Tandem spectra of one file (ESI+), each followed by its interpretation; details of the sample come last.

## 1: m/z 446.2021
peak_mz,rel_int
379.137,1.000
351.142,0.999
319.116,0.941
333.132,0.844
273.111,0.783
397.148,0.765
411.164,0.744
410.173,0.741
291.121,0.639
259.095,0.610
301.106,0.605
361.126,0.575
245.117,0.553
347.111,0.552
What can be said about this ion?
Tentative composition C20H32NO10+. A better scan would help confirm this. tR 6.8 min.

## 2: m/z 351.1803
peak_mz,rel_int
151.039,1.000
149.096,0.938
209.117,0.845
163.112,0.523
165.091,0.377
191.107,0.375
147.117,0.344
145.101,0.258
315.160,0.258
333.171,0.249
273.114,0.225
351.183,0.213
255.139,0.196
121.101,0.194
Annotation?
C19H27O6+; most likely C19H26O6 as [M+H]+. No structure assigned. (p = 0.70). tR 6.6 min.
Annotated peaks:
351.183 precursor
255.139 C17H19O2+
209.117 C12H17O3+
191.107 C12H15O2+
165.091 C10H13O2+
163.112 C11H15O+
151.039 C8H7O3+
149.096 C10H13O+
147.117 C11H15+
145.101 C11H13+
121.101 C9H13+

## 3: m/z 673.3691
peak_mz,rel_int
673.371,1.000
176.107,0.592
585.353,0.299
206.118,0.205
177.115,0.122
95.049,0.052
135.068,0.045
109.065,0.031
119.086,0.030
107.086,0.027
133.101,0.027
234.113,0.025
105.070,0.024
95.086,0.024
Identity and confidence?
Fragments with one fitting formula: 119.086 C9H11+, 109.065 C7H9O+, 95.049 C6H7O+. Tentative formulas, best first: C36H53N2O10+ (97% of fragment height). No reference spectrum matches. tR 6.8 min.

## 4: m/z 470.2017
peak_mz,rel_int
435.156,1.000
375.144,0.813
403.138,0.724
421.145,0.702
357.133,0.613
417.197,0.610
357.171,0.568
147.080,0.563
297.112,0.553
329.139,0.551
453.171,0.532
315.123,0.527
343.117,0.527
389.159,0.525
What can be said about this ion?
C22H32NO10+; most likely C22H28O10 as [M+NH4]+. No structure assigned. (p = 0.93). tR 6.7 min.
Annotated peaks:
403.138 C21H23O8+
389.159 C21H25O7+
375.144 C20H23O7+
357.171 C21H25O5+
357.133 C20H21O6+
343.117 C19H19O6+
329.139 C19H21O5+
147.080 C10H11O+

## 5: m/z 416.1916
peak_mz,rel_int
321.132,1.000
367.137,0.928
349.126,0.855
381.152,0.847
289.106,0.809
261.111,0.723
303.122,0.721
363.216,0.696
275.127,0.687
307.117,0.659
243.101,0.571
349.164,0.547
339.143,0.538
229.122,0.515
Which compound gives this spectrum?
C19H30NO9+; most likely C19H26O9 as [M+NH4]+. No structure assigned. tR 6.9 min.

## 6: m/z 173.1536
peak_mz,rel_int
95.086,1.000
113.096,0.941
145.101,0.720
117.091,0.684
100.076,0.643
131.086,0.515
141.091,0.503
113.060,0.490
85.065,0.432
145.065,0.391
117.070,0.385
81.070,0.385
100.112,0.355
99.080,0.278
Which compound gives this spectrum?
C10H21O2+; most likely C10H20O2 as [M+H]+. No structure assigned. tR 7.1 min.

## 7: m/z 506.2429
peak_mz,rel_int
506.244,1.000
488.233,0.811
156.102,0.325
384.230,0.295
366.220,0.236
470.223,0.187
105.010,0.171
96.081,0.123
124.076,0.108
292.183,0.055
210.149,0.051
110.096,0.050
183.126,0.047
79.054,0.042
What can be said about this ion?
Precursor loses H2O to 488.233, 2 H2O to 470.223. Tentative formulas, best first: C23H42NO7P2+ (97% of fragment height). The first would be C23H41NO7P2 as [M+H]+. If C23H42NO7P2+: main product ions: 488.233 C23H40NO6P2+, 470.223 C23H38NO5P2+, 384.230 C20H35NO4P+, 366.220 C20H33NO3P+, 210.149 C12H20NO2+, 156.102 C8H14NO2+, 124.076 C7H10NO+, 110.096 C7H12N+, 96.081 C6H10N+, 79.054 C6H7+. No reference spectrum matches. tR 6.8 min.

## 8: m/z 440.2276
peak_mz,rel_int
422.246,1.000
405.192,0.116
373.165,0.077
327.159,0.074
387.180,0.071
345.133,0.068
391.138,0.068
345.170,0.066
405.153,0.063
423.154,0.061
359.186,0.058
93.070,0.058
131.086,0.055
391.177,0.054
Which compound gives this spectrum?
C22H34NO8+; most likely C22H30O8 as [M+NH4]+. No structure assigned. Much of the strong signal is not assigned to this ion. tR 7.2 min.

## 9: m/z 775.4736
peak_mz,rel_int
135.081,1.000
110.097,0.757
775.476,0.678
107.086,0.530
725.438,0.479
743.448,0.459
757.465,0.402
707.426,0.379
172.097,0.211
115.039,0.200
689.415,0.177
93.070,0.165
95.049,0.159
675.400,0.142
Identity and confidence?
C42H67N2O11+; most likely C42H66N2O11 as [M+H]+. No structure assigned. (p = 0.75). tR 6.6 min.
Annotated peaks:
775.476 precursor
757.465 C42H65N2O10+
743.448 C41H63N2O10+
725.438 C41H61N2O9+
707.426 C41H59N2O8+
689.415 C41H57N2O7+
675.400 C40H55N2O7+
172.097 C8H14NO3+
135.081 C9H11O+
115.039 C5H7O3+
110.097 C7H12N+
107.086 C8H11+
95.049 C6H7O+
93.070 C7H9+

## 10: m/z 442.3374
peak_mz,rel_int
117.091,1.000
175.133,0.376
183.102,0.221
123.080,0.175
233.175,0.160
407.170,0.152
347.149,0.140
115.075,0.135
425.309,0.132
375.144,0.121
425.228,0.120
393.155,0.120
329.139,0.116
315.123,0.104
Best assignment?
[M+NH4]+ of C21H44O8; probably PPG (7), CC(O)COC(C)COC(C)COC(C)COC(C)COC(C)COC(C)CO or a near isomer. (p = 0.78). tR 7.2 min.
Ranked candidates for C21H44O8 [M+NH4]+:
PPG (7), CC(O)COC(C)COC(C)COC(C)COC(C)COC(C)COC(C)CO, p=0.31
none of these, p=0.69
Annotated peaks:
233.175 C12H25O4+
183.102 C10H15O3+
175.133 C9H19O3+
123.080 C8H11O+
117.091 C6H13O2+
115.075 C6H11O2+

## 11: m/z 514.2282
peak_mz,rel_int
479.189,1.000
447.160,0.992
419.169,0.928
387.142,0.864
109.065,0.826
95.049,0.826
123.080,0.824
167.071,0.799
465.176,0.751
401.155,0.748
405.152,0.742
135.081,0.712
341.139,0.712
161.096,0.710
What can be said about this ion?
Composition C24H36NO11+; not identified further. (p = 1.00). tR 7.2 min.
Annotated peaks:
465.176 C23H29O10+
419.169 C22H27O8+
167.071 C9H11O3+
161.096 C11H13O+
135.081 C9H11O+
123.080 C8H11O+
109.065 C7H9O+
95.049 C6H7O+

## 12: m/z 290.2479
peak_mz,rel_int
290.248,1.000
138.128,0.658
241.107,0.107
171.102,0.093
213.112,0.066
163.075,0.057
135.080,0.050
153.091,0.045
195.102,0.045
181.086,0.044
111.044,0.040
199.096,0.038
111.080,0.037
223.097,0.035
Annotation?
Tentative composition C19H32NO+. A better scan would help confirm this. (p = 0.88). tR 7.0 min.
Annotated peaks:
290.248 precursor
138.128 C9H16N+
135.080 C9H11O+
111.080 C7H11O+

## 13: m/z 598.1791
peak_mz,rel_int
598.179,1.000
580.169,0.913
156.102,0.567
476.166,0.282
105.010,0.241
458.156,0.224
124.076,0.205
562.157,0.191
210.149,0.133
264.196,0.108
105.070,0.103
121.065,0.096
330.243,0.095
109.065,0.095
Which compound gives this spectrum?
Precursor loses H2O to 580.169, 2 H2O to 562.157. Fragments with one fitting formula: 156.102 C8H14NO2+, 124.076 C7H10NO+, 121.065 C8H9O+, 109.065 C7H9O+, 105.070 C8H9+. No formula scored well. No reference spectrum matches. tR 7.2 min.

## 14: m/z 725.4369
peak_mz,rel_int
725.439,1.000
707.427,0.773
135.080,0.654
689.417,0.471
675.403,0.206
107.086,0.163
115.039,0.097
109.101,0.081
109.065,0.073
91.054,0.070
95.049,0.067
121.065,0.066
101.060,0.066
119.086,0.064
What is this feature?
Precursor loses H2O to 707.427, 2 H2O to 689.417. Tentative formulas, best first: C41H61N2O9+ (97% of fragment height); C44H62NaO7+ (93% of fragment height). The first would be C41H60N2O9 as [M+H]+. If C41H61N2O9+: peaks explained: 707.427 C41H59N2O8+, 689.417 C41H57N2O7+, 675.403 C40H55N2O7+, 135.080 C9H11O+, 121.065 C8H9O+, 119.086 C9H11+, 115.039 C5H7O3+, 109.101 C8H13+, 109.065 C7H9O+, 107.086 C8H11+, 101.060 C5H9O2+, 95.049 C6H7O+, 91.054 C7H7+. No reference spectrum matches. tR 6.9 min.

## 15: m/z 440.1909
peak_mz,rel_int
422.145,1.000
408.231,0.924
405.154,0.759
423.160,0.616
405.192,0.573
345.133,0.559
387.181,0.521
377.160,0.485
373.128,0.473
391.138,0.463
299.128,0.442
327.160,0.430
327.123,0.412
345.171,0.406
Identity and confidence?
C21H30NO9+; most likely C21H26O9 as [M+NH4]+. No structure assigned. (p = 0.96). tR 6.7 min.
Annotated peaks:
405.154 C21H25O8+
391.138 C20H23O8+
377.160 C20H25O7+
373.128 C20H21O7+
345.171 C20H25O5+
345.133 C19H21O6+
327.160 C20H23O4+
327.123 C19H19O5+
299.128 C18H19O4+

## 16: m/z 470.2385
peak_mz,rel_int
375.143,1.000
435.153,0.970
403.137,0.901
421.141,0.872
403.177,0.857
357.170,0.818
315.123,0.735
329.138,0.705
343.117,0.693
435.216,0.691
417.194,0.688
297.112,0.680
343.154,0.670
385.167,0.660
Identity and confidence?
C23H36NO9+; most likely C23H32O9 as [M+NH4]+. No structure assigned. tR 7.1 min.

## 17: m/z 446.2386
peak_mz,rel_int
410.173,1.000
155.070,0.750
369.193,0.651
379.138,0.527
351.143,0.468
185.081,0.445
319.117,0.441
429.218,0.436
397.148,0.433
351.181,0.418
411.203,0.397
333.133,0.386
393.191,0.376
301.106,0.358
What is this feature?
C21H36NO9+; most likely C21H32O9 as [M+NH4]+. No structure assigned. (p = 0.90). tR 6.9 min.
Annotated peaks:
411.203 C21H31O8+
393.191 C21H29O7+
351.181 C19H27O6+
333.133 C18H21O6+
185.081 C9H13O4+
155.070 C8H11O3+

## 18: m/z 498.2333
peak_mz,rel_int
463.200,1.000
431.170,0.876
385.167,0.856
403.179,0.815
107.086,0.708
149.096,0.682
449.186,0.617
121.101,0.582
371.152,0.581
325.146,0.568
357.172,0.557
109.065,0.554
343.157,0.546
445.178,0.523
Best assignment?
Composition C24H36NO10+; not identified further. (p = 1.00). tR 7.2 min.
Annotated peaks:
431.170 C23H27O8+
149.096 C10H13O+
121.101 C9H13+
109.065 C7H9O+
107.086 C8H11+

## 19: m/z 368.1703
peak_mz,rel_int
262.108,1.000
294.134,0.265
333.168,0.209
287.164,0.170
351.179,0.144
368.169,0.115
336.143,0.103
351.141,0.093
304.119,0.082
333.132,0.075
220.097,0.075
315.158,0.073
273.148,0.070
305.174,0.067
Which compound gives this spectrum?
Tentative composition C18H26NO7+. (p = 0.62). tR 7.2 min.
Annotated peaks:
368.169 precursor
304.119 C16H18NO5+
294.134 C15H20NO5+
273.148 C17H21O3+
262.108 C14H16NO4+
220.097 C12H14NO3+

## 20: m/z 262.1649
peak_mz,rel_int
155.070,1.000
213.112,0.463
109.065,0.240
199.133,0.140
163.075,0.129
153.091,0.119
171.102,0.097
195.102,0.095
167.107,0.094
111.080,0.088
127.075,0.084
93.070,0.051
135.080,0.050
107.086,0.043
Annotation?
C12H24NO5+; most likely C12H20O5 as [M+NH4]+. No structure assigned. (p = 0.99). tR 6.7 min.
Annotated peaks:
213.112 C11H17O4+
199.133 C11H19O3+
195.102 C11H15O3+
171.102 C9H15O3+
167.107 C10H15O2+
163.075 C10H11O2+
153.091 C9H13O2+
135.080 C9H11O+
127.075 C7H11O2+
111.080 C7H11O+
109.065 C7H9O+
107.086 C8H11+
93.070 C7H9+

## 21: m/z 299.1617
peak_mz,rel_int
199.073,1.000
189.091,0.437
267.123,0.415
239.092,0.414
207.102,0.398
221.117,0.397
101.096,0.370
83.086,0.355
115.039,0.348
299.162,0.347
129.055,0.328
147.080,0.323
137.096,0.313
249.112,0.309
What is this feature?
[M+H]+ of C12H27O6P; probably Bis(2-butoxyethyl) hydrogen phosphate, CCCCOCCOP(=O)(O)OCCOCCCC or a near isomer. A better scan would help confirm this. (p = 0.77). tR 6.7 min.
Ranked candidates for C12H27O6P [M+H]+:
Bis(2-butoxyethyl) hydrogen phosphate, CCCCOCCOP(=O)(O)OCCOCCCC, p=0.25
none of these, p=0.75
Annotated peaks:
299.162 precursor
199.073 C6H16O5P+
147.080 C10H11O+
137.096 C9H13O+
129.055 C6H9O3+
115.039 C5H7O3+
101.096 C6H13O+
83.086 C6H11+

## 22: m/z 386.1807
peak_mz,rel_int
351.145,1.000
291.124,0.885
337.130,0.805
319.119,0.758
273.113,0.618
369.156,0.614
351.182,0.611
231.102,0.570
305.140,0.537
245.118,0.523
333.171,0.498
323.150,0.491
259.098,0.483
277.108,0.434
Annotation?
C18H28NO8+; most likely C18H24O8 as [M+NH4]+. No structure assigned. tR 6.7 min.

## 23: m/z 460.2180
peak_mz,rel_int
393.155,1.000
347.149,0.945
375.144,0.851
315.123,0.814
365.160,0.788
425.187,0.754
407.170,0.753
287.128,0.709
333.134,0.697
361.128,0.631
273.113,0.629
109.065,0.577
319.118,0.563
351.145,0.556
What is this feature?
C21H34NO10+; most likely C21H30O10 as [M+NH4]+. No structure assigned. (p = 0.88). tR 6.6 min.
Annotated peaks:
407.170 C21H27O8+
393.155 C20H25O8+
375.144 C20H23O7+
365.160 C19H25O7+
361.128 C19H21O7+
351.145 C18H23O7+
347.149 C19H23O6+
333.134 C18H21O6+
315.123 C18H19O5+
109.065 C7H9O+

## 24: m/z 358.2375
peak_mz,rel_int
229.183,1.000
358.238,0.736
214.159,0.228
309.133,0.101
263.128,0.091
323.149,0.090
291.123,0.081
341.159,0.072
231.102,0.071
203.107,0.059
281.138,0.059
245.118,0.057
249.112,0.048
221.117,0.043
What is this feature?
Tentative formulas, best first: C22H32NO3+ (56% of fragment height). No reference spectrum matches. tR 7.0 min.

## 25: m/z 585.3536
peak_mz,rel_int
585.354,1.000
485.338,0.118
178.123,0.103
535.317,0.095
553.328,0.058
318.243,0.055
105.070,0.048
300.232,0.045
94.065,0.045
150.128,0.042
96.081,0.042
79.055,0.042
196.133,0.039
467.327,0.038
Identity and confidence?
C33H49N2O7+; most likely C33H48N2O7 as [M+H]+. No structure assigned. (p = 0.85). tR 7.1 min.
Annotated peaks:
585.354 precursor
553.328 C32H45N2O6+
535.317 C32H43N2O5+
485.338 C29H45N2O4+
467.327 C29H43N2O3+
318.243 C20H32NO2+
300.232 C20H30NO+
196.133 C11H18NO2+
178.123 C11H16NO+
150.128 C10H16N+
105.070 C8H9+
96.081 C6H10N+
94.065 C6H8N+
79.055 C6H7+

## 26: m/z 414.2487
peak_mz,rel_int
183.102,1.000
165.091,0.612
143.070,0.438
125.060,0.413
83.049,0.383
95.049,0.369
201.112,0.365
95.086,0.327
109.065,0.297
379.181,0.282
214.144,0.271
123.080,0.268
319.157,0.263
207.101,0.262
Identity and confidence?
C21H36NO7+; most likely C21H35NO7 as [M+H]+. No structure assigned. (p = 0.88). tR 7.1 min.
Annotated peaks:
214.144 C11H20NO3+
207.101 C12H15O3+
201.112 C10H17O4+
183.102 C10H15O3+
165.091 C10H13O2+
143.070 C7H11O3+
125.060 C7H9O2+
123.080 C8H11O+
109.065 C7H9O+
95.086 C7H11+
95.049 C6H7O+
83.049 C5H7O+

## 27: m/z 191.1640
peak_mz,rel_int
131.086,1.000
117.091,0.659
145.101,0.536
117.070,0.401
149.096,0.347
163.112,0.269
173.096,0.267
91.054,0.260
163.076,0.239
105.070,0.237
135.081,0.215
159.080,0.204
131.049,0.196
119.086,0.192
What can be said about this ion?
C10H23O3+; most likely C10H22O3 as [M+H]+. No structure assigned. Much of the strong signal is not assigned to this ion. tR 6.9 min.

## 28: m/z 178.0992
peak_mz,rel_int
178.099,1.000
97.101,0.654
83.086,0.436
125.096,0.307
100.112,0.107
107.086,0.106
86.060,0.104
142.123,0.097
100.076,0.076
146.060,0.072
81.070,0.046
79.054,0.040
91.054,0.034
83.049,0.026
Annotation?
[M+H]+ of C8H16ClNO; best candidate, uncertain: 8-chlorooctanamide, NC(=O)CCCCCCCCl. Likely class: Fatty Acyls. (p = 0.64). tR 6.8 min.
Ranked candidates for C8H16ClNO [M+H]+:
8-chlorooctanamide, NC(=O)CCCCCCCCl, p=0.64
none of these, p=0.36
Annotated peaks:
178.099 precursor
142.123 C8H16NO+
100.112 C6H14N+
100.076 C5H10NO+
97.101 C7H13+
86.060 C4H8NO+
83.086 C6H11+
81.070 C6H9+
79.054 C6H7+

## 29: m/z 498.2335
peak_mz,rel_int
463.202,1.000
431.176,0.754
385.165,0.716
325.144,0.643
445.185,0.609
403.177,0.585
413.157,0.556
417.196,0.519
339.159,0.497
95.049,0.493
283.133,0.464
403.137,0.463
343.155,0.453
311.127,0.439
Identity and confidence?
C24H36NO10+; most likely C24H32O10 as [M+NH4]+. No structure assigned. (p = 0.89). tR 6.7 min.
Annotated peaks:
445.185 C24H29O8+
403.177 C22H27O7+
385.165 C22H25O6+
339.159 C21H23O4+
95.049 C6H7O+

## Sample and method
Instrument: Q Exactive
Study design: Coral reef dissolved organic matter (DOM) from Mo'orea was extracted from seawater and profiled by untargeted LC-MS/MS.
Run type: standard
Method: Q Exactive LC-MS/MS, PPL extract
Data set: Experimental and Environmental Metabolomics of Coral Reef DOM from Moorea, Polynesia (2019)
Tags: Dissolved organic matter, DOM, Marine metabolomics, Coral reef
